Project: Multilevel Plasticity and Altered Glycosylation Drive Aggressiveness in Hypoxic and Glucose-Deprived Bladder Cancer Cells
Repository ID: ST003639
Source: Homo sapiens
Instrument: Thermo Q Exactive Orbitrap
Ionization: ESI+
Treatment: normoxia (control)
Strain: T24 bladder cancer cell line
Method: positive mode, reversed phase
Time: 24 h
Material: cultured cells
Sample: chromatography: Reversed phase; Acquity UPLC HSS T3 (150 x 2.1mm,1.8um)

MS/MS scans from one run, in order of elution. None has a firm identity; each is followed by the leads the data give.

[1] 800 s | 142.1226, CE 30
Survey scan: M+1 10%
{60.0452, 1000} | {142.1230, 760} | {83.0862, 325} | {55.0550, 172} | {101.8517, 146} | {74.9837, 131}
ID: Tentatively N-Cyclohexylacetamide, CC(=O)NC1CCCCC1 (C8H15NO, [M+H]+). Likely class: Carboxylic acids and derivatives. Estimated probability 0.55.
Peak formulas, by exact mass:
- m/z 142.1230 C8H16NO+ (precursor)
- m/z 83.0862 C6H11+
- m/z 60.0452 C2H6NO+
- m/z 55.0550 C4H7+
Structure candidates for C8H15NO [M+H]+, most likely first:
- N-Cyclohexylacetamide, CC(=O)NC1CCCCC1: 0.55
- N-(1-cyclobutylethyl)acetamide, CC(=O)NC(C)C1CCC1: 0.04
- 1-cyclohexyl-N-methylmethanimine oxide, C[N+]([O-])=CC1CCCCC1: 0.03
- other: 0.38

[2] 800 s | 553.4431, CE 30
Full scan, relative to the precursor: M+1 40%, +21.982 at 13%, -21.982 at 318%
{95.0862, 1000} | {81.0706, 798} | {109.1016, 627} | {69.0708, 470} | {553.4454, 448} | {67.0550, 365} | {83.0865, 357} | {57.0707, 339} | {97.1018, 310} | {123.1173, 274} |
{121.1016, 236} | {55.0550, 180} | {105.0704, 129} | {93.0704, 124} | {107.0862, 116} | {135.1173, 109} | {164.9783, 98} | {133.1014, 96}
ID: Small ions: 135.1173 C10H15+, 133.1014 C10H13+, 123.1173 C9H15+, 121.1016 C9H13+, 109.1016 C8H13+, 107.0862 C8H11+, 105.0704 C8H9+, 97.1018 C7H13+, 95.0862 C7H11+, 93.0704 C7H9+, 83.0865 C6H11+, 81.0706 C6H9+, 69.0708 C5H9+, 67.0550 C5H7+, 57.0707 C4H9+, 55.0550 C4H7+.

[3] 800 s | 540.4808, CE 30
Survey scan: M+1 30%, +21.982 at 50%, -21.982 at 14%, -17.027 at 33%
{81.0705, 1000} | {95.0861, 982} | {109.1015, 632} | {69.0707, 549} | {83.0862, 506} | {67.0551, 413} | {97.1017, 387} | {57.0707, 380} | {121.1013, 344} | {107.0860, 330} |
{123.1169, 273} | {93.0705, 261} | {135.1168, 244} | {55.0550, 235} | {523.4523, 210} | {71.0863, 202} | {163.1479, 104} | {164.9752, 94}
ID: Small ions: 135.1168 C10H15+, 123.1169 C9H15+, 121.1013 C9H13+, 109.1015 C8H13+, 107.0860 C8H11+, 97.1017 C7H13+, 95.0861 C7H11+, 93.0705 C7H9+, 83.0862 C6H11+, 81.0705 C6H9+, 71.0863 C5H11+, 69.0707 C5H9+, 67.0551 C5H7+, 57.0707 C4H9+, 55.0550 C4H7+. Tentative formulas, best first: C33H66NO2S+ 0.44.

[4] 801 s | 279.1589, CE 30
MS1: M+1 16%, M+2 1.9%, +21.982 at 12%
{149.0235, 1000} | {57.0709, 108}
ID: Tentatively Dibutyl phthalate, CCCCOC(=O)c1ccccc1C(=O)OCCCC or a related isomer (C16H22O4, [M+H]+). Likely class: Benzene and substituted derivatives. Estimated probability 0.68.
Peak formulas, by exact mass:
- m/z 149.0235 C8H5O3+
- m/z 57.0709 C4H9+
Structure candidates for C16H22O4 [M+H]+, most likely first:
- Dibutyl phthalate, CCCCOC(=O)c1ccccc1C(=O)OCCCC: 0.68
- Diisobutyl phthalate, CC(C)COC(=O)c1ccccc1C(=O)OCC(C)C: 0.09
- other: 0.23

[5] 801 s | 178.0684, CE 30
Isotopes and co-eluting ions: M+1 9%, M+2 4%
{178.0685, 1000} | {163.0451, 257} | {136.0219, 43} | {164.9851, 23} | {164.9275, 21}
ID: C10H12NS+; most likely C10H11NS as [M+H]+. No structure assigned. Estimated probability 0.79.
Peak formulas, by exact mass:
- m/z 178.0685 C10H12NS+ (precursor)
- m/z 163.0451 C9H9NS+•
- m/z 136.0219 C7H6NS+

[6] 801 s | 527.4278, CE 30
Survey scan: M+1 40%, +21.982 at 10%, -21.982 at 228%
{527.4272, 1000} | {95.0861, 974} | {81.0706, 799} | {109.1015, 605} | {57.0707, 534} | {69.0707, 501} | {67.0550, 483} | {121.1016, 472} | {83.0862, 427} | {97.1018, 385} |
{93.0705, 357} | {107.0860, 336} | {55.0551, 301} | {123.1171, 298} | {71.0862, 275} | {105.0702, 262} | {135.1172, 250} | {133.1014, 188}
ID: Small ions: 135.1172 C10H15+, 133.1014 C10H13+, 123.1171 C9H15+, 121.1016 C9H13+, 109.1015 C8H13+, 107.0860 C8H11+, 105.0702 C8H9+, 97.1018 C7H13+, 95.0861 C7H11+, 93.0705 C7H9+, 83.0862 C6H11+, 81.0706 C6H9+, 71.0862 C5H11+, 69.0707 C5H9+, 67.0550 C5H7+, 57.0707 C4H9+, 55.0551 C4H7+.

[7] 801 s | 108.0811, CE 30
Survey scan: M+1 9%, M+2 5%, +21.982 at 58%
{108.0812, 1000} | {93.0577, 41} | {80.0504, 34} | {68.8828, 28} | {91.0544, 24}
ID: C7H10N+; most likely C7H9N as [M+H]+. No structure assigned. Likely class: Benzene and substituted derivatives. Estimated probability 0.77.
Peak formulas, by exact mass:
- m/z 108.0812 C7H10N+ (precursor)
- m/z 93.0577 C6H7N+•
- m/z 91.0544 C7H7+
- m/z 80.0504 C5H6N+
Structure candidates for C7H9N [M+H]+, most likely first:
- o-Toluidine, Cc1ccccc1N: 0.41
- 4-Methylaniline, Cc1ccc(N)cc1: 0.09
- other: 0.50

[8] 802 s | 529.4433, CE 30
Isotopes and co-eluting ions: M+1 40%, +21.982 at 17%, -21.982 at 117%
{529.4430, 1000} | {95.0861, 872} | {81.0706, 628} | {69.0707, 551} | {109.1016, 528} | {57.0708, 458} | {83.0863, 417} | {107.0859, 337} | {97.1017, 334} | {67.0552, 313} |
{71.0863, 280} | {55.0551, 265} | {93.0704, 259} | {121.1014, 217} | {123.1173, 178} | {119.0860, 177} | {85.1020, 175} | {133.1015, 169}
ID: Small ions: 133.1015 C10H13+, 123.1173 C9H15+, 121.1014 C9H13+, 119.0860 C9H11+, 109.1016 C8H13+, 107.0859 C8H11+, 97.1017 C7H13+, 95.0861 C7H11+, 93.0704 C7H9+, 85.1020 C6H13+, 83.0863 C6H11+, 81.0706 C6H9+, 71.0863 C5H11+, 69.0707 C5H9+, 67.0552 C5H7+, 55.0551 C4H7+.
